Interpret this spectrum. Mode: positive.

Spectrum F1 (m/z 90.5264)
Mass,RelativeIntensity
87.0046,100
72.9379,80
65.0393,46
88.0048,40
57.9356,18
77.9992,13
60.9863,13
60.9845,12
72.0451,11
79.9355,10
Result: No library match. Formula: undetermined. RT 11.8 min. Collision energy 55.

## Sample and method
Species: Bacteroides fragilis
Mass spectrometer: Thermo Q-Exactive HF
Preparation in this study: Microbial cells quenched; polyamines Fmoc-derivatized and run on C18 LC-HRMS (positive); polar extracts (MTBE/water) run on ZIC-pHILIC, Q-Exactive HF, 24 h 13C-inulin incubation.
Material: microbial cells
Strain: ATCC 25285
Time: 24 h
Treatment: 13C-labelled inulin tracer
Method: Fmoc-derivatization-LC-HRMS
Project: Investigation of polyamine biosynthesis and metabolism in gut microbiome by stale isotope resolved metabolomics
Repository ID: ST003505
